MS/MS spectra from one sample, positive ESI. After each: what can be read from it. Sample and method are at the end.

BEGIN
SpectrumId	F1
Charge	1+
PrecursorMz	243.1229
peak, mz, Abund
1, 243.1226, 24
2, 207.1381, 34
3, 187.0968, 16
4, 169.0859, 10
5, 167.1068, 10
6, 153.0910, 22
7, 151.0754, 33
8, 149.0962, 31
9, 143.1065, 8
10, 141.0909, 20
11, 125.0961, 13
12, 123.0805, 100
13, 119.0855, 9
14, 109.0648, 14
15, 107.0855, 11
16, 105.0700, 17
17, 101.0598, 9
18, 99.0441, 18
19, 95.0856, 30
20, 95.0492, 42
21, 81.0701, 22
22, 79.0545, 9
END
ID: C12H19O5+; most likely C12H18O5 as [M+H]+. No structure assigned. (p = 0.87). Retention 2.0 min.
Peak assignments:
  79.0545 C6H7+
  81.0701 C6H9+
  95.0492 C6H7O+
  95.0856 C7H11+
  99.0441 C5H7O2+
  101.0598 C5H9O2+
  105.0700 C8H9+
  107.0855 C8H11+
  109.0648 C7H9O+
  119.0855 C9H11+
  123.0805 C8H11O+
  125.0961 C8H13O+
  141.0909 C8H13O2+
  143.1065 C8H15O2+
  149.0962 C10H13O+ loss of C2H6O4
  151.0754 C9H11O2+ loss of C3H8O3
  153.0910 C9H13O2+ loss of C3H6O3
  167.1068 C10H15O2+ loss of C2H4O3
  169.0859 C9H13O3+ loss of C3H6O2
  187.0968 C9H15O4+ loss of C3H4O
  243.1226 C12H19O5+ (precursor)

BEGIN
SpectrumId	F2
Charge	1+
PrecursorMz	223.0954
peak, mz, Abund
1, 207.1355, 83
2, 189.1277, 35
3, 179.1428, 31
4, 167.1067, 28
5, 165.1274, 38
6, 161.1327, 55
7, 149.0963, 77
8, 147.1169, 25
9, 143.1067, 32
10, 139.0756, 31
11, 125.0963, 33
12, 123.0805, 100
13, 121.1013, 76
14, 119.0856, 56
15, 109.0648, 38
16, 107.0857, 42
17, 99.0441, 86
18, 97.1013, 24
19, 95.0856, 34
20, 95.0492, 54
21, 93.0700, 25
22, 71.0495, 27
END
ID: C12H15O4+; most likely C12H14O4 as [M+H]+. No structure assigned. A better scan would help confirm this. (p = 0.74). Retention 2.0 min.
Peak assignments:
  71.0495 C4H7O+
  93.0700 C7H9+
  95.0492 C6H7O+
  95.0856 C7H11+
  99.0441 C5H7O2+
  107.0857 C8H11+
  109.0648 C7H9O+
  119.0856 C9H11+
  123.0805 C8H11O+
  125.0963 C8H13O+ loss of C4H2O3
  139.0756 C8H11O2+ loss of C4H4O2
  149.0963 C10H13O+ loss of C2H2O3
  167.1067 C10H15O2+ loss of C2O2

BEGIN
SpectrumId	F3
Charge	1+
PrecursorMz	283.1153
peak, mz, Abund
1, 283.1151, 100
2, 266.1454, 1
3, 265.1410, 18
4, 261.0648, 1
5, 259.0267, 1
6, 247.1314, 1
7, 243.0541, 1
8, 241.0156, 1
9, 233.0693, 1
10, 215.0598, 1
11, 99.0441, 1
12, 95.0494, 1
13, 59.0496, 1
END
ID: Composition C12H20NaO6+; not identified further. This ion alone may not settle the call. Retention 2.0 min.

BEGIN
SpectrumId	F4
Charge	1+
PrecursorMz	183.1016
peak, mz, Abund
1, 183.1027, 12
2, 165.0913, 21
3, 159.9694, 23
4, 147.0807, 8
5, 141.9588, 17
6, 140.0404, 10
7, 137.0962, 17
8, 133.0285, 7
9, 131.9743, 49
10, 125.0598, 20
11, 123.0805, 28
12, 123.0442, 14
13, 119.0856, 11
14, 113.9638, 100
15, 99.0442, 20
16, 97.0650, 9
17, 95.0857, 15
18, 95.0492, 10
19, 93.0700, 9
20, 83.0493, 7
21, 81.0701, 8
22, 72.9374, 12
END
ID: C10H15O3+; most likely C10H14O3 as [M+H]+. No structure assigned. Some main peaks are unassigned, so the spectrum may be mixed. Retention 2.1 min.

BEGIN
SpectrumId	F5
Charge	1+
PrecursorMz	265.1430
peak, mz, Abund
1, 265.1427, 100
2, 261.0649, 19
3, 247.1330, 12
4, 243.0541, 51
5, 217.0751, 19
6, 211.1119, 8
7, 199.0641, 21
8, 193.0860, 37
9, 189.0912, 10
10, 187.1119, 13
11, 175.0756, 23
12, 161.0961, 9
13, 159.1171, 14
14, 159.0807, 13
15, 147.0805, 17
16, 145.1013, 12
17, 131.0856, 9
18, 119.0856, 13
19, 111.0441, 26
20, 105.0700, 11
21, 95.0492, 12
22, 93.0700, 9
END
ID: Composition C15H21O4+; not identified further. A better scan would help confirm this. (p = 0.96). Retention 2.1 min.
Peak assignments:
  93.0700 C7H9+
  95.0492 C6H7O+
  105.0700 C8H9+
  111.0441 C6H7O2+
  119.0856 C9H11+
  131.0856 C10H11+
  145.1013 C11H13+
  147.0805 C10H11O+
  159.0807 C11H11O+
  159.1171 C12H15+
  161.0961 C11H13O+
  175.0756 C11H11O2+ loss of C4H10O2
  187.1119 C13H15O+ loss of C2H6O3
  189.0912 C12H13O2+ loss of C3H8O2
  193.0860 C11H13O3+ loss of C4H8O
  211.1119 C15H15O+ loss of 3 H2O
  247.1330 C15H19O3+ loss of H2O
  265.1427 C15H21O4+ (precursor)

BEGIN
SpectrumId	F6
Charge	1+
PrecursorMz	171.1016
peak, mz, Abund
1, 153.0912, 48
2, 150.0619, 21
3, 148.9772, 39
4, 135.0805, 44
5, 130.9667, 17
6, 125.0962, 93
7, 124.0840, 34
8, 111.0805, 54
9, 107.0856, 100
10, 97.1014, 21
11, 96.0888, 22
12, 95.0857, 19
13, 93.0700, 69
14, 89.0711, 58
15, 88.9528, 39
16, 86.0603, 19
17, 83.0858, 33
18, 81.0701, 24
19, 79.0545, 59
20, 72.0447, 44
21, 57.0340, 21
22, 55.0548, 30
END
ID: C9H15O3+; most likely C9H14O3 as [M+H]+. No structure assigned. (p = 0.78). Retention 2.1 min.
Peak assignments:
  55.0548 C4H7+
  57.0340 C3H5O+
  79.0545 C6H7+ loss of C3H8O3
  81.0701 C6H9+ loss of C3H6O3
  83.0858 C6H11+ loss of C3H4O3
  93.0700 C7H9+ loss of C2H6O3
  95.0857 C7H11+ loss of C2H4O3
  97.1014 C7H13+ loss of C2H2O3
  107.0856 C8H11+ loss of CH2O2 + H2O
  111.0805 C7H11O+ loss of C2H4O2
  125.0962 C8H13O+ loss of CH2O2
  135.0805 C9H11O+ loss of 2 H2O
  153.0912 C9H13O2+ loss of H2O

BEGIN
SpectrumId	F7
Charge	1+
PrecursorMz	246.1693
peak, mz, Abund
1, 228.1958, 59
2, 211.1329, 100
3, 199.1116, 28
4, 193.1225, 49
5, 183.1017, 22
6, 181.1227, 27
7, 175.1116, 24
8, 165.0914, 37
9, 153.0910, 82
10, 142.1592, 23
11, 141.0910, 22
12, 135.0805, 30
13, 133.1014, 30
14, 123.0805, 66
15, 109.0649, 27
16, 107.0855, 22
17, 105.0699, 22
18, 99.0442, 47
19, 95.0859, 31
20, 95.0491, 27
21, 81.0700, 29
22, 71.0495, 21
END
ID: Ion formula probably C12H24NO4+. (p = 0.87). Retention 2.1 min.
Peak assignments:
  71.0495 C4H7O+
  81.0700 C6H9+
  95.0491 C6H7O+
  95.0859 C7H11+
  99.0442 C5H7O2+
  105.0699 C8H9+
  107.0855 C8H11+
  109.0649 C7H9O+
  123.0805 C8H11O+
  133.1014 C10H13+
  135.0805 C9H11O+
  141.0910 C8H13O2+
  153.0910 C9H13O2+ loss of C3H11NO2
  165.0914 C10H13O2+ loss of C2H11NO2
  175.1116 C12H15O+ loss of H9NO3
  181.1227 C11H17O2+ loss of CH7NO2
  183.1017 C10H15O3+ loss of C2H9NO
  193.1225 C12H17O2+ loss of 2 H2O + NH3
  211.1329 C12H19O3+ loss of H2O + NH3

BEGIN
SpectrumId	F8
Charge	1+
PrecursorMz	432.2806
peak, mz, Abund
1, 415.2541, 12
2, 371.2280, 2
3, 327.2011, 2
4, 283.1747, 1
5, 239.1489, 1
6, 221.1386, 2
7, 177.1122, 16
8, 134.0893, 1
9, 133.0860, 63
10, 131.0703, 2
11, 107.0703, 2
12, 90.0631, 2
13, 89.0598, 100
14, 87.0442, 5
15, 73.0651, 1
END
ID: [M+NH4]+ of C18H38O10, probably Nonaethylene glycol, OCCOCCOCCOCCOCCOCCOCCOCCOCCO. Class: Organooxygen compounds. (p = 0.88). Retention 2.1 min.
Candidates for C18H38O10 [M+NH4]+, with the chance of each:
  Nonaethylene glycol, OCCOCCOCCOCCOCCOCCOCCOCCOCCO, p=0.88
  none of these, p=0.12
Peak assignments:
  87.0442 C4H7O2+
  89.0598 C4H9O2+ (piece *CCOCCO)
  133.0860 C6H13O3+ (piece *CCOCCOCCO)
  177.1122 C8H17O4+ (piece *CCOCCOCCOCCO)
  415.2541 C18H39O10+ loss of NH3

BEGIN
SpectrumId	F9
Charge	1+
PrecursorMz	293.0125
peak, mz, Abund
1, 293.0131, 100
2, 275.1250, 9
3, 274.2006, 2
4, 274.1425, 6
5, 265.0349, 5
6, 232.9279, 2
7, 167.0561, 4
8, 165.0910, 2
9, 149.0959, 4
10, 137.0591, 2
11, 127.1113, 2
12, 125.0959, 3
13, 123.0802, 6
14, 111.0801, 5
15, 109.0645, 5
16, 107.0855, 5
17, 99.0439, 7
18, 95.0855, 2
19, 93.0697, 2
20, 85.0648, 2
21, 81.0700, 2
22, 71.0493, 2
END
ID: Composition C9H10N4NaO2S2+; not identified further. This ion alone may not settle the call. Retention 2.1 min.

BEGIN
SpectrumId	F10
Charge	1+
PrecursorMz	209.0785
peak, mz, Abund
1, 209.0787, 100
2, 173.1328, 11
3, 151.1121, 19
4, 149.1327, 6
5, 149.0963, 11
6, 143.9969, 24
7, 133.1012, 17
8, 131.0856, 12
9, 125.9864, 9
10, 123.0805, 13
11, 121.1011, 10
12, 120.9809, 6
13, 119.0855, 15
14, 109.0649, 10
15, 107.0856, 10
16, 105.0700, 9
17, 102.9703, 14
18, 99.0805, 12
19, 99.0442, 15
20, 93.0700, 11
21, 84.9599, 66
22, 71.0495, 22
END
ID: Ion formula probably C9H14NaO4+. Retention 2.1 min.

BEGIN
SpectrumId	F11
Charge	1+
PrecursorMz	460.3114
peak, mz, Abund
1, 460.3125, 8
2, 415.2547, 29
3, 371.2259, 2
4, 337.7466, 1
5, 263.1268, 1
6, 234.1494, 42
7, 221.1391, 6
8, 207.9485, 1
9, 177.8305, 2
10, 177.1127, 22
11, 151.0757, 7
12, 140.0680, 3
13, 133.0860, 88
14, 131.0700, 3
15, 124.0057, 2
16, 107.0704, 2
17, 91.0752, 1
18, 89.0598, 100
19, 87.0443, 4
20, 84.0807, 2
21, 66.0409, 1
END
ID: Ion formula probably C20H46NO10+. Class: Organooxygen compounds. (p = 0.90). Retention 2.1 min.
Peak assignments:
  89.0598 C4H9O2+
  133.0860 C6H13O3+
  151.0757 C9H11O2+
  177.1127 C8H17O4+
  221.1391 C10H21O5+
  234.1494 C14H20NO2+
  415.2547 C18H39O10+ loss of C2H7N
  460.3125 C20H46NO10+ (precursor)

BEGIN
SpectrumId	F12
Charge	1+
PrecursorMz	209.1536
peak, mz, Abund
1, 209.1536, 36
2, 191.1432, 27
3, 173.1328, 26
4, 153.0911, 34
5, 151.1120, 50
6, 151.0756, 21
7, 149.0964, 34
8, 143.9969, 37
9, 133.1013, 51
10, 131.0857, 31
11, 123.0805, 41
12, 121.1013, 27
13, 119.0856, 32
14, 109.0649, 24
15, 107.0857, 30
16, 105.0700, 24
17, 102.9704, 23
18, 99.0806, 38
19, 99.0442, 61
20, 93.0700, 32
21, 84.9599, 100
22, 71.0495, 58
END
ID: C13H21O2+; most likely C13H20O2 as [M+H]+. No structure assigned. (p = 0.79). Retention 2.1 min.
Candidates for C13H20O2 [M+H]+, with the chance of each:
  CC(=O)C=CC12OC1(C)CCCC2(C)C, p=0.05
  CC(=O)C=CC1C(C)=CC(O)CC1(C)C, p=0.05
  none of these, p=0.90
Peak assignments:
  71.0495 C4H7O+
  93.0700 C7H9+
  99.0442 C5H7O2+
  99.0806 C6H11O+
  105.0700 C8H9+
  107.0857 C8H11+
  109.0649 C7H9O+
  119.0856 C9H11+ loss of C4H10O2
  123.0805 C8H11O+ loss of C5H10O
  131.0857 C10H11+ loss of C3H10O2
  133.1013 C10H13+ loss of C3H8O2
  149.0964 C10H13O+ loss of C3H8O
  151.0756 C9H11O2+ loss of C4H10
  151.1120 C10H15O+ loss of C3H6O
  153.0911 C9H13O2+ loss of C4H8
  173.1328 C13H17+ loss of 2 H2O
  191.1432 C13H19O+ loss of H2O
  209.1536 C13H21O2+ (precursor)

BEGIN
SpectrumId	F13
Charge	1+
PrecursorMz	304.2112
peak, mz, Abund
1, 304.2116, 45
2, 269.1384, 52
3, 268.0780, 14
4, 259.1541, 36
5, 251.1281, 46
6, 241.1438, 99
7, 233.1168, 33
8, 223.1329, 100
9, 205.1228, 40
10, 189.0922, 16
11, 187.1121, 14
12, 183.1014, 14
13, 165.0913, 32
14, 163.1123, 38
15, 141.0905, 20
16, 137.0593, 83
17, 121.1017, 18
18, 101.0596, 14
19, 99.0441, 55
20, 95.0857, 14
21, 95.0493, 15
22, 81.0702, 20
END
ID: Ion formula probably C15H30NO5+. A better scan would help confirm this. (p = 0.65). Retention 2.1 min.
Peak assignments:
  81.0702 C6H9+
  95.0493 C6H7O+
  95.0857 C7H11+
  99.0441 C5H7O2+
  101.0596 C5H9O2+
  137.0593 C8H9O2+
  141.0905 C8H13O2+
  163.1123 C11H15O+
  165.0913 C10H13O2+
  187.1121 C13H15O+
  205.1228 C13H17O2+ loss of C2H13NO3
  223.1329 C13H19O3+ loss of C2H11NO2
  241.1438 C13H21O4+ loss of C2H9NO
  259.1541 C13H23O5+ loss of C2H7N
  304.2116 C15H30NO5+ (precursor)

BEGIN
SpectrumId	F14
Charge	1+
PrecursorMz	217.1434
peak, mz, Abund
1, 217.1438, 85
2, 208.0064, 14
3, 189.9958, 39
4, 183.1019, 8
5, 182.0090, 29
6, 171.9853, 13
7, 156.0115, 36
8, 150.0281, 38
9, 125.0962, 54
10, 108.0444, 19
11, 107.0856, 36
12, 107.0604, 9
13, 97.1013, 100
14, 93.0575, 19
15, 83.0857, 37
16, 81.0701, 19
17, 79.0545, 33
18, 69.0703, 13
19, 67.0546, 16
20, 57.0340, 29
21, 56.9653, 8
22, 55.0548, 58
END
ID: A weak lead: MG 8:1, C11H20O4, [M+H]+. (p = 0.54). Retention 2.1 min.
Peak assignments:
  55.0548 C4H7+
  57.0340 C3H5O+
  67.0546 C5H7+
  69.0703 C5H9+
  79.0545 C6H7+
  81.0701 C6H9+
  83.0857 C6H11+
  97.1013 C7H13+
  107.0856 C8H11+
  125.0962 C8H13O+ loss of C3H8O3
  183.1019 C10H15O3+ loss of CH6O
  217.1438 C11H21O4+ (precursor)

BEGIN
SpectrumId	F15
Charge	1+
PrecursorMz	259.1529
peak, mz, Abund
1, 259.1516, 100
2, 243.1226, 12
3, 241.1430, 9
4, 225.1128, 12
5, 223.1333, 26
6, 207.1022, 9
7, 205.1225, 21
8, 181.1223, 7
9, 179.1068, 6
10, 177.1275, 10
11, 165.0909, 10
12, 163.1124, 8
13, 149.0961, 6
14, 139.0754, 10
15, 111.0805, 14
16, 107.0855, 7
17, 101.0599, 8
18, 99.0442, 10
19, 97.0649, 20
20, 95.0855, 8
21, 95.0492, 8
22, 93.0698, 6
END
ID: Precursor loses H2O to 241.1430, 3 H2O to 205.1225. Tentative formulas, best first: C13H23O5+, score 0.85. Top candidate: [M+H]+ of C13H22O5. Under C13H23O5+: fragments: 243.1226 C12H19O5+, 241.1430 C13H21O4+, 225.1128 C12H17O4+, 223.1333 C13H19O3+, 207.1022 C12H15O3+, 205.1225 C13H17O2+, 181.1223 C11H17O2+, 179.1068 C11H15O2+, 177.1275 C12H17O+, 165.0909 C10H13O2+, 163.1124 C11H15O+, 149.0961 C10H13O+, 139.0754 C8H11O2+, 111.0805 C7H11O+, 107.0855 C8H11+, 101.0599 C5H9O2+, 99.0442 C5H7O2+, 97.0649 C6H9O+, 95.0855 C7H11+, 95.0492 C6H7O+, 93.0698 C7H9+. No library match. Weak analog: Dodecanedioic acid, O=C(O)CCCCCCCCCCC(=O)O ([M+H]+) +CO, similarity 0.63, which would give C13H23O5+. Retention 2.2 min.

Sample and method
Species: Homo sapiens
Acquired on: Q Exactive
Material: nasal cavity
Clinical group: healthy
Method: C18 positive ESI, Q Exactive
Extract: ethanol-water (9:1)
Study: Amerindians UrbanizationGradient
Accession: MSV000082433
